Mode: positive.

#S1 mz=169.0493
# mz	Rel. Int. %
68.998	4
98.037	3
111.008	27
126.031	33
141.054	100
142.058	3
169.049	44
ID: [M+H]+ of C8H8O4; best candidate, uncertain: 2,6-Dimethoxyquinone, COC1=CC(=O)C=C(OC)C1=O. Likely class: Organooxygen compounds. CE 27.5.
Chance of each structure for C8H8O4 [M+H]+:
2,6-Dimethoxyquinone, COC1=CC(=O)C=C(OC)C1=O (0.58)
2,5-Dimethoxy-1,4-benzoquinone, COC1=CC(=O)C(OC)=CC1=O (0.14)
4,5-dimethoxycyclohexa-3,5-diene-1,2-dione, COC1=CC(=O)C(=O)C=C1OC (0.05)
3,5-dimethoxycyclohexa-3,5-diene-1,2-dione, COC1=CC(=O)C(=O)C(OC)=C1 (0.04)
other (0.19)

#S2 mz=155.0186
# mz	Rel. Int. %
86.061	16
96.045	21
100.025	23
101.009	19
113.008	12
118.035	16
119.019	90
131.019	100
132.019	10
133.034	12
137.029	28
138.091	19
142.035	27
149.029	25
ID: Reads as magnesium adduct ion (MgC5H7O4+). CE 27.5.

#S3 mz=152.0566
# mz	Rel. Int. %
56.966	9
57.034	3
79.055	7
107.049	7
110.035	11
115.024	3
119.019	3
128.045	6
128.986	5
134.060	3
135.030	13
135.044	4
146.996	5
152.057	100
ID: Composition C5H6N5O+; not identified further. CE 27.5.

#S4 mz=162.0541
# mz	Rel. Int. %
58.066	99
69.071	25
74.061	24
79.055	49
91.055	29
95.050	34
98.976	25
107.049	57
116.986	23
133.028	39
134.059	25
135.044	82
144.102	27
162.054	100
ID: Best ion formula, uncertain: C9H8NO2+. This spectrum alone may not be enough to confirm it. CE 27.5.

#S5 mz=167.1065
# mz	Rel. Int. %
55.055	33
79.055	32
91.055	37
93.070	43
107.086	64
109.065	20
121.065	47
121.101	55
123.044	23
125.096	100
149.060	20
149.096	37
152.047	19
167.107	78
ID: Ion C10H15O2+, likely [M+H]+ of C10H14O2; structure open. CE 27.5.

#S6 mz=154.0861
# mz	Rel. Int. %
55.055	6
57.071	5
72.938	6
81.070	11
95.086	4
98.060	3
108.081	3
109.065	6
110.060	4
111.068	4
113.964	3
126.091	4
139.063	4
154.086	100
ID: Ion C8H12NO2+, likely [M+H]+ of C8H11NO2; structure open. CE 27.5.

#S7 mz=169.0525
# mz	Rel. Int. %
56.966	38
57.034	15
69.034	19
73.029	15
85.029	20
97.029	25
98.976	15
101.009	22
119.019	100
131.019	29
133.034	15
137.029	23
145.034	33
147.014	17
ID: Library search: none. Formula: undetermined. CE 27.5.

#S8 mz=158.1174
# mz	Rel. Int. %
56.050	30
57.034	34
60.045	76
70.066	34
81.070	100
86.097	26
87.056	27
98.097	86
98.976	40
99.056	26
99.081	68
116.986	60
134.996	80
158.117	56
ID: Ion C8H16NO2+, likely [M+H]+ of C8H15NO2; structure open. CE 27.5.

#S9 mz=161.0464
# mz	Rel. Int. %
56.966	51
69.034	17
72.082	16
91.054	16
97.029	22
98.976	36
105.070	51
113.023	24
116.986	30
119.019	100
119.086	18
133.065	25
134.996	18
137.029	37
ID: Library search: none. Formula: undetermined. By mass alone: 113.023 C5H5O3+, 97.029 C5H5O2+, 91.054 C7H7+. CE 27.5.

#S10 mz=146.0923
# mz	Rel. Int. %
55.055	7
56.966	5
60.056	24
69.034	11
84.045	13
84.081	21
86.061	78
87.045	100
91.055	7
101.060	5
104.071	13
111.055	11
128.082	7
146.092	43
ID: [M+H]+ of C5H11N3O2; best candidate, uncertain: 4-guanidinobutanoic acid, NC(N)=NCCCC(=O)O. Likely class: Carboxylic acids and derivatives. CE 27.5.
Chance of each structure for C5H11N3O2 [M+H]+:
4-guanidinobutanoic acid, NC(N)=NCCCC(=O)O (0.56)
4-(hydrazinylmethylideneamino)butanoic acid, NN=CNCCCC(=O)O (0.07)
other (0.37)

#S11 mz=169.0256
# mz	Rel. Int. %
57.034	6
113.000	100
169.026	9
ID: Best ion formula, uncertain: C4H10O5P+. Likely class: Organic phosphoric acids and derivatives. CE 27.5.

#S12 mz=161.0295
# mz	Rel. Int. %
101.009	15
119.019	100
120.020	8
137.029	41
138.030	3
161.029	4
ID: Reads as magnesium adduct ion (MgC4H9O5+). CE 27.5.

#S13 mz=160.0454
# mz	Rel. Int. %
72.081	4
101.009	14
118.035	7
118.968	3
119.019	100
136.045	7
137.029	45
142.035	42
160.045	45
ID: Reads as magnesium adduct ion (MgC4H10NO4+). CE 27.5.

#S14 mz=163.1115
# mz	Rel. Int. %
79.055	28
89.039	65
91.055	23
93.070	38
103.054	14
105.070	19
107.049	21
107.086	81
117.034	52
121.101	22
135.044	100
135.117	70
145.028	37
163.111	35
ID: Composition C11H15O+; not identified further. CE 27.5.

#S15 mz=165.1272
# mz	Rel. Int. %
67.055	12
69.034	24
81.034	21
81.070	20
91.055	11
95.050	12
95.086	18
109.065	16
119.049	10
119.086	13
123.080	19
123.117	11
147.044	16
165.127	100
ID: Ion C11H17O+, likely [M+H]+ of C11H16O; structure open. CE 27.5.

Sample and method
Source given for the study: Catalpa ovata
MS platform: Q Exactive
Title: Reference metabolome of Catalpa ovata, several tissues, redundant spectra removed
